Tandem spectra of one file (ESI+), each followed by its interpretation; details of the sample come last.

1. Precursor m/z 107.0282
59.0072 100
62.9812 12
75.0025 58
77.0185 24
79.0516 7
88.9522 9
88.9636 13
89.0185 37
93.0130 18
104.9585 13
Losses from the precursor: H2O to 89.0185, CH2O to 77.0185, CH4O to 75.0025. No confident formula. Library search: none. RT 19.0 min.

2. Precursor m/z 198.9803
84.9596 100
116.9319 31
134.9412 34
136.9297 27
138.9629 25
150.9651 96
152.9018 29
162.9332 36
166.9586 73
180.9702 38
Losses from the precursor: H2O to 180.9702. No confident formula. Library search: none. RT 19.0 min.

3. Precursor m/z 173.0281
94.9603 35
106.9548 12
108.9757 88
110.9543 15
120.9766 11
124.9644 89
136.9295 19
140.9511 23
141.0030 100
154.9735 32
Likely inorganic or metal-containing ion. Confidence 0.80. RT 19.2 min.

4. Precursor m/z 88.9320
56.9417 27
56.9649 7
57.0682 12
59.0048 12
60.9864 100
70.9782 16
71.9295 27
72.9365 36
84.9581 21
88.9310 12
Likely inorganic or metal-containing ion. Confidence 0.80. RT 19.3 min.

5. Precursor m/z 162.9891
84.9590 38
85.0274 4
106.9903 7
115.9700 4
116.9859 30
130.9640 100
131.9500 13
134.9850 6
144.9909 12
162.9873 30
Likely inorganic or metal-containing ion. Confidence 0.80. RT 19.6 min.

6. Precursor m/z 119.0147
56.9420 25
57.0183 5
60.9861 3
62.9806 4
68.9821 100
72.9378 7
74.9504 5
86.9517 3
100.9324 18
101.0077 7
Likely inorganic or metal-containing ion. Confidence 0.80. RT 19.6 min.

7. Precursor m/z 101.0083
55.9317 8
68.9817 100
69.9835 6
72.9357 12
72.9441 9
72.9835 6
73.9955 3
Likely inorganic or metal-containing ion. Confidence 0.80. RT 19.7 min.

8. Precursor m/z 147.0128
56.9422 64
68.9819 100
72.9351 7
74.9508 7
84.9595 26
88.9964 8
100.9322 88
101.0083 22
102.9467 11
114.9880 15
Likely inorganic or metal-containing ion. Confidence 0.80. RT 19.9 min.

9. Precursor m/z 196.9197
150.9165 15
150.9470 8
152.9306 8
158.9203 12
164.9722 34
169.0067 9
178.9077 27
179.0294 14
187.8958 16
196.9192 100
Losses from the precursor: H2O to 178.9077, CO2 to 152.9306. No confident formula. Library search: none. RT 20.0 min.

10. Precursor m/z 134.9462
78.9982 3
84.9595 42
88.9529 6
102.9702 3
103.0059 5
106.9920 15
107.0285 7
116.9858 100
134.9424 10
Likely inorganic or metal-containing ion. Confidence 0.80. RT 20.0 min.

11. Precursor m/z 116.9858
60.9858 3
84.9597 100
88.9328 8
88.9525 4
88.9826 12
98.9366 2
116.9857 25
Likely inorganic or metal-containing ion. Confidence 0.80. RT 20.1 min.

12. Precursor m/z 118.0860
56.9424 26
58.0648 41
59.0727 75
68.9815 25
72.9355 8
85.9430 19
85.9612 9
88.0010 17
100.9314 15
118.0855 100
Tentative composition C5H12NO2+. RT 20.2 min.

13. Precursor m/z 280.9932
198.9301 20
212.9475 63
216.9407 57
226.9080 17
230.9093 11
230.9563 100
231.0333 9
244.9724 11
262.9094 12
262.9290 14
Likely inorganic or metal-containing ion. Confidence 0.80. RT 20.2 min.

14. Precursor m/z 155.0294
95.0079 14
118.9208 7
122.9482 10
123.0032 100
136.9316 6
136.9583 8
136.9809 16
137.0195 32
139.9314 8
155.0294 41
Losses from the precursor: H2O to 137.0195, CH4O to 123.0032, C2H4O2 to 95.0079. No confident formula. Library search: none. RT 20.3 min.

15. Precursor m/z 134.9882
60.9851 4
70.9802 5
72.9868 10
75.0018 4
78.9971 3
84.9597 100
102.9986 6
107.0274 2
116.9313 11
Likely inorganic or metal-containing ion. Confidence 0.80. RT 20.3 min.

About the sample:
MS platform: 6545 Q-TOF LC/MS
Study design: Bronchoalveolar lavage fluid from mice with or without induced acute respiratory distress syndrome was analysed by untargeted metabolomics. ARDS mice were treated with engineered extracellular vesicles carrying IL-10 or IL-4, and compared with sham-treated and LPS-only mice and with healthy controls.
Run type: blank
Dataset: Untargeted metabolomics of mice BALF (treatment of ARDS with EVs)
